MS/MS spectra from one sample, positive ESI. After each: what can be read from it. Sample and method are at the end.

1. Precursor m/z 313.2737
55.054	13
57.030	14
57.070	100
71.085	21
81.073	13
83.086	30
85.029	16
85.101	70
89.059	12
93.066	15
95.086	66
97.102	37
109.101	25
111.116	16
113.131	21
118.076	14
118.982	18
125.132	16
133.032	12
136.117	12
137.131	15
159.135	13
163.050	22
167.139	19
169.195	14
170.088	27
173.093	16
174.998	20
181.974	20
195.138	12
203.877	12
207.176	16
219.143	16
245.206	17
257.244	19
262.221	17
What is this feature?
By mass alone: 169.195 C12H25+, 125.132 C9H17+, 109.101 C8H13+, 95.086 C7H11+, 89.059 C4H9O2+, 85.101 C6H13+, 85.029 C4H5O2+, 71.085 C5H11+, 57.070 C4H9+, 55.054 C4H7+. Tentative formulas, best first: C19H37O3+ (35% of fragment height). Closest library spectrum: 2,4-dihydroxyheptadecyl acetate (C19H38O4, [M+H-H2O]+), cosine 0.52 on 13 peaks; too weak to name it. It comes off at 9.7 min.

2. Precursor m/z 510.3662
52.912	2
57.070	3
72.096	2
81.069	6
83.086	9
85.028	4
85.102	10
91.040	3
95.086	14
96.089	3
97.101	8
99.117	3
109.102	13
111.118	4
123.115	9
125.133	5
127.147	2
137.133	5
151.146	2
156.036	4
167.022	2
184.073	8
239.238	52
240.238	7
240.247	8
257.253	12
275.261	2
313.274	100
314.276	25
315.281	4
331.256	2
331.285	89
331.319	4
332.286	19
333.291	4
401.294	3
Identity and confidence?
By mass alone: 109.102 C8H13+, 97.101 C7H13+, 95.086 C7H11+, 85.102 C6H13+, 83.086 C6H11+, 81.069 C6H9+. It comes off at 9.7 min.

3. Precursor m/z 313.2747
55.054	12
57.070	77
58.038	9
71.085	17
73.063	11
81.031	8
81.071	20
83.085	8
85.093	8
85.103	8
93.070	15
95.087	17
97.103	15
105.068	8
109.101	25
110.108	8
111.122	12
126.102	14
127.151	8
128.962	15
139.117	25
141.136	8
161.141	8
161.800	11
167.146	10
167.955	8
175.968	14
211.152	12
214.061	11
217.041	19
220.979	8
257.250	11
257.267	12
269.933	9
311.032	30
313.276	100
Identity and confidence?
By mass alone: 109.101 C8H13+, 93.070 C7H9+, 83.085 C6H11+, 71.085 C5H11+, 57.070 C4H9+, 55.054 C4H7+. It comes off at 9.7 min.

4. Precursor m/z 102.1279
46.066	4	C2H8N+ (loss of C4H8)
50.019	2
56.965	9
58.065	38	C3H8N+ (loss of C3H8)
58.998	1
59.055	3
59.061	16
60.063	2
72.046	2
72.081	6	C4H10N+ (loss of C2H6)
74.098	6
74.978	2
76.933	2
77.010	1
79.059	4
88.025	2
94.942	1
97.028	2
99.013	1
102.128	100	precursor
Identity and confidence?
Tentatively Triethylamine, CCN(CC)CC (C6H15N, [M+H]+). Likely class: Organonitrogen compounds. A better scan would help confirm this. It comes off at 9.8 min.
Chance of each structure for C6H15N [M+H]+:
- Triethylamine, CCN(CC)CC: 0.61
- something else: 0.39

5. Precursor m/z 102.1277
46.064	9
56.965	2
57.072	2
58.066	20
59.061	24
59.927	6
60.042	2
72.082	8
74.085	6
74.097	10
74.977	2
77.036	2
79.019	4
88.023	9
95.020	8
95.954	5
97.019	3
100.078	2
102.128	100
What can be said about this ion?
The ion is C6H16N+. It comes off at 9.8 min.

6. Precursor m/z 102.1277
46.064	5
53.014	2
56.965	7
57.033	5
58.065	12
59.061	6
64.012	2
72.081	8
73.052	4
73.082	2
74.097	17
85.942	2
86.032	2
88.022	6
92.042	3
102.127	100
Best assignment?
The ion is C6H16N+. A better scan would help confirm this. It comes off at 9.8 min.

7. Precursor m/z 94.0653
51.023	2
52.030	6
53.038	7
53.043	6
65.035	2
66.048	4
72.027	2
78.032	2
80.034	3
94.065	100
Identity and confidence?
Ion formula probably C6H8N+. It comes off at 9.8 min.

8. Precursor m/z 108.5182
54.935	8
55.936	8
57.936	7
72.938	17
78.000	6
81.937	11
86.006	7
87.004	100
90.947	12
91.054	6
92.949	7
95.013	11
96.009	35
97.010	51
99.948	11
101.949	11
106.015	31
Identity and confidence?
No confident match or formula. It comes off at 9.8 min.

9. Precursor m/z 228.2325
46.028	1	CH4NO+ (loss of C13H26)
57.069	4	C4H9+ (loss of C10H21NO)
67.055	2	C5H7+ (loss of C9H23NO)
69.070	2	C5H9+ (loss of C9H21NO)
71.048	2	C4H7O+ (loss of C10H23N)
71.086	3	C5H11+ (loss of C9H19NO)
72.045	1	C3H6NO+ (loss of C11H24)
74.060	1	C3H8NO+ (loss of C11H22)
81.071	1
83.091	1
86.059	2	C4H8NO+ (loss of C10H22)
88.076	16	C4H10NO+ (loss of C10H20)
93.071	3	C7H9+ (loss of C7H21NO)
95.086	8	C7H11+ (loss of C7H19NO)
96.091	2
97.102	2	C7H13+ (loss of C7H17NO)
102.092	11	C5H12NO+ (loss of C9H18)
103.098	2
104.946	1
109.102	3	C8H13+ (loss of C6H17NO)
116.105	3
117.072	1
117.960	1
121.103	2
123.116	1	C9H15+ (loss of C5H15NO)
136.046	1
139.110	2
144.144	1
148.961	2
151.108	1
158.154	1	C9H20NO+ (loss of C5H10)
164.041	1
165.128	2
181.099	2
205.004	1
228.232	100	precursor
Identity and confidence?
[M+H]+ of C14H29NO; a weak lead is Tetradecanamide, CCCCCCCCCCCCCC(N)=O or something close to it. Likely class: Fatty Acyls. It comes off at 9.9 min.
Chance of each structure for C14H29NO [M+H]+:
- Tetradecanamide, CCCCCCCCCCCCCC(N)=O: 0.58
- NN-Dimethyllauramide, CCCCCCCCCCCC(=O)N(C)C: 0.07
- something else: 0.35

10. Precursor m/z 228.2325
57.049	1
57.070	6	C4H9+ (loss of C10H21NO)
69.073	2
73.053	1
74.060	2	C3H8NO+ (loss of C11H22)
81.071	3
82.073	1
83.048	1
83.085	4	C6H11+ (loss of C8H19NO)
84.961	2
85.984	2
88.076	12	C4H10NO+ (loss of C10H20)
93.067	1
95.085	6	C7H11+ (loss of C7H19NO)
97.067	4
97.995	1
100.027	1
100.073	1
102.092	12	C5H12NO+ (loss of C9H18)
109.101	4	C8H13+ (loss of C6H17NO)
114.092	1	C6H12NO+ (loss of C8H18)
115.999	2
116.106	4	C6H14NO+ (loss of C8H16)
116.975	2
125.094	1
130.123	1	C7H16NO+ (loss of C7H14)
135.974	2
136.048	2
158.154	1	C9H20NO+ (loss of C5H10)
165.164	1	C12H21+ (loss of C2H9NO)
175.148	2
179.083	3
181.102	1
204.931	1
224.966	1
228.232	100	precursor
Best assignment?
[M+H]+ of C14H29NO; a weak lead is Tetradecanamide, CCCCCCCCCCCCCC(N)=O or something close to it. It comes off at 9.9 min.
Chance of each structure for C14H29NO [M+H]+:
- Tetradecanamide, CCCCCCCCCCCCCC(N)=O: 0.58
- NN-Dimethyllauramide, CCCCCCCCCCCC(=O)N(C)C: 0.04
- something else: 0.38

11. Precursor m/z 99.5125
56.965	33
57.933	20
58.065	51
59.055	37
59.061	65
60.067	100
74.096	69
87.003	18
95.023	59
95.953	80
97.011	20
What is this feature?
Unassigned. It comes off at 9.9 min.

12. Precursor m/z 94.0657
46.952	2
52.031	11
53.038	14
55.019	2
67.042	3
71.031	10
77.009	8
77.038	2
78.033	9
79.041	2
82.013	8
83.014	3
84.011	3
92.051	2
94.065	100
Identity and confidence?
By mass alone: 78.033 C5H4N+, 77.038 C6H5+, 53.038 C4H5+. It comes off at 9.9 min.

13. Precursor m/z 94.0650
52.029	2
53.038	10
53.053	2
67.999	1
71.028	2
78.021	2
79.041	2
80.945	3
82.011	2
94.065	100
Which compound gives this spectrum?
The ion is C6H8N+. It comes off at 10.0 min.

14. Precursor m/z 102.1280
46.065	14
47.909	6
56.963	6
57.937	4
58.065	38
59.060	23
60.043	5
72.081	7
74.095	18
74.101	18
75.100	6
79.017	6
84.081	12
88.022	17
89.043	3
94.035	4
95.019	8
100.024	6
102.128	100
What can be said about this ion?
The ion is C6H16N+. A better scan would help confirm this. It comes off at 10.0 min.

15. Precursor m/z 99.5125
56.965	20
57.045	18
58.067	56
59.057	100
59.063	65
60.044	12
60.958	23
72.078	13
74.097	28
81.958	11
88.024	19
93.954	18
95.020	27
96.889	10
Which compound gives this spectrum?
No confident match or formula. It comes off at 10.0 min.

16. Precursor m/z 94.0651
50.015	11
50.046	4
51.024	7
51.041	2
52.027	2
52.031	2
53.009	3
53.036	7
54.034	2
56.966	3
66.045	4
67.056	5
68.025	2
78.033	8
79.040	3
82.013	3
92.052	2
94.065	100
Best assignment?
The ion is C6H8N+. A better scan would help confirm this. It comes off at 10.0 min.

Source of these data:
Organism: Dictyotales
Instrument: UHPLC-ESI-MS qTof
Preparation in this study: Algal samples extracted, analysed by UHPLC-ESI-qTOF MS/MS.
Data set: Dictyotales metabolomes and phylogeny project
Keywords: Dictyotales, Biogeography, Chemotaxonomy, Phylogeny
